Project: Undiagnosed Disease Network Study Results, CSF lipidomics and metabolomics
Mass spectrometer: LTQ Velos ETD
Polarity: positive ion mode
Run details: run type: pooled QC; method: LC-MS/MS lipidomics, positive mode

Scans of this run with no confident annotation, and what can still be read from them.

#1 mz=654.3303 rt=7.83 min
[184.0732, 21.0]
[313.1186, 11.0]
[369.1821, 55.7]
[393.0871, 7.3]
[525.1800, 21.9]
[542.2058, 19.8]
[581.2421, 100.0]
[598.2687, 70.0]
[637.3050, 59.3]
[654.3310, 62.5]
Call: Best ion formula, uncertain: C33H54NO8P2+. This scan alone may not settle the call. Confidence 0.75.
Peaks: 184.0732 C5H15NO4P+; 313.1186 C15H22O5P+; 369.1821 C19H30O5P+; 525.1800 C25H35O8P2+ (C8H19N lost); 542.2058 C25H38NO8P2+ (C8H16 lost); 581.2421 C29H43O8P2+ (C4H11N lost); 598.2687 C29H46NO8P2+ (C4H8 lost); 637.3050 C33H51O8P2+ (NH3 lost); 654.3310 C33H54NO8P2+ precursor

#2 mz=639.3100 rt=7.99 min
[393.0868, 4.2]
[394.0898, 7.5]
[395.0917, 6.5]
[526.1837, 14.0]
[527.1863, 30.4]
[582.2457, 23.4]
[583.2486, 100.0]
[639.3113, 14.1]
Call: Neutral losses: C4H8 to 583.2486. Candidate ion formulas, none certain: C31H47N2O12+ 0.20. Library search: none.

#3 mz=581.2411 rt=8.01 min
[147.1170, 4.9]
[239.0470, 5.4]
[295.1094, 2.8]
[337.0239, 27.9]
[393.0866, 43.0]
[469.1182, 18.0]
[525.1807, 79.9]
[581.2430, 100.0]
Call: Neutral losses: C4H8 to 525.1807. By mass alone: 147.1170 C11H15+. Formula: undetermined. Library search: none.

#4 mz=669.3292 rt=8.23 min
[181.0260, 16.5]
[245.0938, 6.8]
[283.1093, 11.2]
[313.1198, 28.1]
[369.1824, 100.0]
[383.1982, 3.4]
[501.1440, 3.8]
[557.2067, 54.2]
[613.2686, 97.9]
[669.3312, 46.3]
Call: Neutral losses: C4H8 to 613.2686. Candidate ion formulas, none certain: C34H55O9P2+ 0.19. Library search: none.

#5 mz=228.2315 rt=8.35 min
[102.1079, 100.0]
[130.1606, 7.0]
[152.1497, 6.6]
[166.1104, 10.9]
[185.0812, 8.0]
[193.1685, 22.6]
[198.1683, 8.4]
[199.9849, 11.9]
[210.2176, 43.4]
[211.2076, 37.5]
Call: Best ion formula, uncertain: C14H30NO+. This scan alone may not settle the call. Much of the strong signal is not assigned to this ion.

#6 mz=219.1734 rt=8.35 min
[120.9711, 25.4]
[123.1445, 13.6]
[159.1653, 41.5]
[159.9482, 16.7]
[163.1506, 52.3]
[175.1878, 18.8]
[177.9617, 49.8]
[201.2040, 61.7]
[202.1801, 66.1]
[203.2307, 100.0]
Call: Best ion formula, uncertain: C15H23O+. This scan alone may not settle the call. Much of the strong signal is not assigned to this ion.

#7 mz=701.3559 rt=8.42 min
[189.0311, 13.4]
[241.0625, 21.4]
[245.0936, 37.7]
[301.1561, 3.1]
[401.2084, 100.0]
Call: Best ion formula, uncertain: C35H59O10P2+. Confidence 0.75.
Peaks: 189.0311 C7H10O4P+; 241.0625 C11H14O4P+; 245.0936 C11H18O4P+; 401.2084 C20H34O6P+

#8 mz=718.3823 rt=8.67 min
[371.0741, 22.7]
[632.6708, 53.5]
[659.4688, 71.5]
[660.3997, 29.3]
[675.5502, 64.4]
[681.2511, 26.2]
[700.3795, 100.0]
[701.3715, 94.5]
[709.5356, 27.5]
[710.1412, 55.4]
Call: Best ion formula, uncertain: C35H62NO10P2+. This ion alone may not settle the call.

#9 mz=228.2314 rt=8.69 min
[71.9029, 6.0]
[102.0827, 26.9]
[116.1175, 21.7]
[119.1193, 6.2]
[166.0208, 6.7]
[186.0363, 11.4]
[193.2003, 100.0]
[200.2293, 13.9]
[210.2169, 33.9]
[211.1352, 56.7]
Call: Ion formula C14H30NO+; adduct and structure open. This scan alone may not settle the call. Much of the strong signal is not assigned to this ion.

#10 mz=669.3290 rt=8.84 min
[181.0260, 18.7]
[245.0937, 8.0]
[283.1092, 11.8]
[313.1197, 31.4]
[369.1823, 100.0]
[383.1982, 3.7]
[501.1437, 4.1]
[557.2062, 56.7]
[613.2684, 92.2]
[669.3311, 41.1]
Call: Neutral losses: C4H8 to 613.2684. Candidate ion formulas, none certain: C34H55O9P2+ 0.20. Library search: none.

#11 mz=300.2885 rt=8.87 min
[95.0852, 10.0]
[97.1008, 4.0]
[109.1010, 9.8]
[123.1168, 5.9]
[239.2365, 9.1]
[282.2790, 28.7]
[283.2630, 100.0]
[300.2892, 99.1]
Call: [M+H]+ of C18H37NO2; probably Palmitoylethanolamide, CCCCCCCCCCCCCCCC(=O)NCCO or a near isomer. Confidence 0.75.
Peaks: 95.0852 C7H11+; 109.1010 C8H13+ (C10H25NO2 lost); 123.1168 C9H15+ (C9H23NO2 lost); 239.2365 C16H31O+ (C2H7NO lost); 282.2790 C18H36NO+ (H2O lost); 283.2630 C18H35O2+ (NH3 lost); 300.2892 C18H38NO2+ precursor
Candidates for C18H37NO2 [M+H]+, with the chance of each: Palmitoylethanolamide, CCCCCCCCCCCCCCCC(=O)NCCO 0.75; 2-aminoethyl hexadecanoate, CCCCCCCCCCCCCCCC(=O)OCCN 0.04; something else 0.21

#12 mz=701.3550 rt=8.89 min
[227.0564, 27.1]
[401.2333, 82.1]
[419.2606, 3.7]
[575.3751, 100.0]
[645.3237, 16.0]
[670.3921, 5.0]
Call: Best ion formula, uncertain: C35H59O10P2+. This scan alone may not settle the call.

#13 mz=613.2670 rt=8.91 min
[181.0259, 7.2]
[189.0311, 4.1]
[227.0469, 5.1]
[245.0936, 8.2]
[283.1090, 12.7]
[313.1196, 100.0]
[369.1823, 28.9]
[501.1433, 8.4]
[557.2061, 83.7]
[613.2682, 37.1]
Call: Neutral losses: C4H8 to 557.2061. Candidate ion formulas, none certain: C30H47O9P2+ 0.32. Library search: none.

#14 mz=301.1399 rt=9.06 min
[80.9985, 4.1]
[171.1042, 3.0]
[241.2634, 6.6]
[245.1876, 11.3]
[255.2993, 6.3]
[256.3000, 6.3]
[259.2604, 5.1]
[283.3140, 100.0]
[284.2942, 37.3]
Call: Best ion formula, uncertain: C16H22NaO4+.

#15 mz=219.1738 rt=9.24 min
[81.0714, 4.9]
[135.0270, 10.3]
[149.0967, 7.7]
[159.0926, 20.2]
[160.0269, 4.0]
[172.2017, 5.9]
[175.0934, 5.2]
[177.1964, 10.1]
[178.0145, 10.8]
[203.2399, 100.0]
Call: Best ion formula, uncertain: C15H23O+. This scan alone may not settle the call. Much of the strong signal is not assigned to this ion.

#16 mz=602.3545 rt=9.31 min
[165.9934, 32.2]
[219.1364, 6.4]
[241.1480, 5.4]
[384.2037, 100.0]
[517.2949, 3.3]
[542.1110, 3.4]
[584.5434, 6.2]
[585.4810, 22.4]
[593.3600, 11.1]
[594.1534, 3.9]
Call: Likely Cn1c(=O)n(Cc2cc(C(C)(C)C)c(O)c(C(C)(C)C)c2)c(=O)n(Cc2cc(C(C)(C)C)c(O)c(C(C)(C)C)c2)c1=O (C34H49N3O5, [M+Na]+). This scan alone may not settle the call. Confidence 0.73.
Peaks: 384.2037 C23H27N3NaO+
Candidates for C34H49N3O5 [M+Na]+, with the chance of each: Cn1c(=O)n(Cc2cc(C(C)(C)C)c(O)c(C(C)(C)C)c2)c(=O)n(Cc2cc(C(C)(C)C)c(O)c(C(C)(C)C)c2)c1=O 0.73; something else 0.27

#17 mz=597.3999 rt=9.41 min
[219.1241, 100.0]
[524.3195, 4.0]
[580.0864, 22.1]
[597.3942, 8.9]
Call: Best ion formula, uncertain: C34H53N4O5+. This ion alone may not settle the call. Confidence 0.56.
Peaks: 219.1241 C11H15N4O+; 597.3942 C34H53N4O5+ precursor

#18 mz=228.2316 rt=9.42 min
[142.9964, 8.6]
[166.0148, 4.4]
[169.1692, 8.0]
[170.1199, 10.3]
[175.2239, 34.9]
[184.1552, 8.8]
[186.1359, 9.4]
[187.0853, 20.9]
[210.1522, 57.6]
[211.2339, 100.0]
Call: Best ion formula, uncertain: C14H30NO+. This scan alone may not settle the call. Much of the strong signal is not assigned to this ion.

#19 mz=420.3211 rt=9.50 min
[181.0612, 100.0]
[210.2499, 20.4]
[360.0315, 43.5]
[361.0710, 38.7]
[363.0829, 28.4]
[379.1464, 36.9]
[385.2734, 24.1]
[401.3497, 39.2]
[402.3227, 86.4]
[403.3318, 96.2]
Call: Formula: undetermined. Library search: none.

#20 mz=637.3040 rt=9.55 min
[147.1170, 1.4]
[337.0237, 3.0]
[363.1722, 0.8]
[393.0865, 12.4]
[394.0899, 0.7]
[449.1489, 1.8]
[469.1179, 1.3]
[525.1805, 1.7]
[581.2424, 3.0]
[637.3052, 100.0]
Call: Neutral losses: C4H8 to 581.2424. By mass alone: 147.1170 C11H15+. Formula: undetermined. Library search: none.

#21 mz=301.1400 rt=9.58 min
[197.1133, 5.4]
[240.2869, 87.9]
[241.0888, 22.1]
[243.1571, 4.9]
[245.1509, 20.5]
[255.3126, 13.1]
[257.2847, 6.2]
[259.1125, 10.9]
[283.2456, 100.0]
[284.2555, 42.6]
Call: Ion formula C16H22NaO4+; adduct and structure open. This ion alone may not settle the call.

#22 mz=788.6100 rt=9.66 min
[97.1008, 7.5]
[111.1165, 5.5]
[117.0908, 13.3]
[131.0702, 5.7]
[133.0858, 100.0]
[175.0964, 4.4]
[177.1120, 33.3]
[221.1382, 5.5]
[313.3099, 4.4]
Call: [M+NH4]+ of C40H82O13; a weak lead is CCCCCCCCCCCCCCCCOCCOCCOCCOCCOCCOCCOCCOCCOCCOCCOCCOCCO or something close to it. Confidence 0.58.
Peaks: 97.1008 C7H13+; 111.1165 C8H15+; 117.0908 C6H13O2+; 131.0702 C6H11O3+; 133.0858 C6H13O3+; 175.0964 C8H15O4+; 177.1120 C8H17O4+; 221.1382 C10H21O5+; 313.3099 C20H41O2+
Candidates for C40H82O13 [M+NH4]+, with the chance of each: CCCCCCCCCCCCCCCCOCCOCCOCCOCCOCCOCCOCCOCCOCCOCCOCCOCCO 0.58; CCCCCCCCC(CCCCCC)COCCOCCOCCOCCOCCOCCOCCOCCOCCOCCOCCOCCO 0.04; something else 0.38

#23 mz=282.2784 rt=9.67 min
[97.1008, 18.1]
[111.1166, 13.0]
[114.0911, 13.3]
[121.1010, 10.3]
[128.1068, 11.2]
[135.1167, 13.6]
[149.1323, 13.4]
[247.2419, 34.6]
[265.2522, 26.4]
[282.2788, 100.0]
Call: Tentatively the lipid FA 18:1 amide (C18H35NO, [M+H]+). Confidence 0.53.
Peaks: 97.1008 C7H13+ (C11H23NO lost); 111.1166 C8H15+ (C10H21NO lost); 114.0911 C6H12NO+ (C12H24 lost); 121.1010 C9H13+ (C9H23NO lost); 128.1068 C7H14NO+ (C11H22 lost); 135.1167 C10H15+ (C8H21NO lost); 149.1323 C11H17+ (C7H19NO lost); 247.2419 C18H31+ (H2O + NH3 lost); 265.2522 C18H33O+ (NH3 lost); 282.2788 C18H36NO+ precursor

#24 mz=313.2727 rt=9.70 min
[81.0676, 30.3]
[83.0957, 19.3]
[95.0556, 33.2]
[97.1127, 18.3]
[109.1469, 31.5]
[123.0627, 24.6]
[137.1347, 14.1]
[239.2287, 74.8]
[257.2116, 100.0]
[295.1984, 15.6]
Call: Ion formula C19H37O3+; adduct and structure open. Much of the strong signal is not assigned to this ion.

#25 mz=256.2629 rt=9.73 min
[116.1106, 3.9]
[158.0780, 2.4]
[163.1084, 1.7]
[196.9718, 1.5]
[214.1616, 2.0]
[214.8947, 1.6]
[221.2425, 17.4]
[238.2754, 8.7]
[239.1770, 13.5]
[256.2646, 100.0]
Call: Best ion formula, uncertain: C16H34NO+. This scan alone may not settle the call.

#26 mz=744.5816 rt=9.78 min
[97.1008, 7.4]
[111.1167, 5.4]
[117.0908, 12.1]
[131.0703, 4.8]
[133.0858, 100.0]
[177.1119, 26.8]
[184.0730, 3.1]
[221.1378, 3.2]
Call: [M+NH4]+ of C38H78O12; a weak lead is CCCCCCCCCCCCCCCCOCCOCCOCCOCCOCCOCCOCCOCCOCCOCCOCCO or something close to it. Confidence 0.62.
Peaks: 97.1008 C7H13+; 111.1167 C8H15+; 117.0908 C6H13O2+; 131.0703 C6H11O3+; 133.0858 C6H13O3+; 177.1119 C8H17O4+
Candidates for C38H78O12 [M+NH4]+, with the chance of each: CCCCCCCCCCCCCCCCOCCOCCOCCOCCOCCOCCOCCOCCOCCOCCOCCO 0.62; something else 0.38

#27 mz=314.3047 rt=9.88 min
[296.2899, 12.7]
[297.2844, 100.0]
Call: Best ion formula, uncertain: C19H40NO2+. Much of the strong signal is not assigned to this ion.

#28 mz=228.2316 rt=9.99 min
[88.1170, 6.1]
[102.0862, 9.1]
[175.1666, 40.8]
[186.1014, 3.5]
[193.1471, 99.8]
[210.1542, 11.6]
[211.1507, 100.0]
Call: Best ion formula, uncertain: C14H30NO+. This scan alone may not settle the call. Much of the strong signal is not assigned to this ion.

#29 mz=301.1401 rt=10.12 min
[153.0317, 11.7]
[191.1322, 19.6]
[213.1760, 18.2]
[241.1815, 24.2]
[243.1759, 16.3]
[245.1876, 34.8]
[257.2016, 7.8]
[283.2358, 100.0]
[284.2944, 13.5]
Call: Best ion formula, uncertain: C16H22NaO4+.

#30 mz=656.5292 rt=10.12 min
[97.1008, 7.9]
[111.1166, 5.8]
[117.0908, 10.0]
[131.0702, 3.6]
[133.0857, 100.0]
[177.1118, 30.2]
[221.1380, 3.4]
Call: [M+NH4]+ of C34H70O10; a weak lead is CCCCCCCCCCCCCCCCOCCOCCOCCOCCOCCOCCOCCOCCOCCO or something close to it. Class: Organooxygen compounds. Confidence 0.63.
Peaks: 97.1008 C7H13+; 111.1166 C8H15+; 117.0908 C6H13O2+
Candidates for C34H70O10 [M+NH4]+, with the chance of each: CCCCCCCCCCCCCCCCOCCOCCOCCOCCOCCOCCOCCOCCOCCO 0.63; something else 0.37
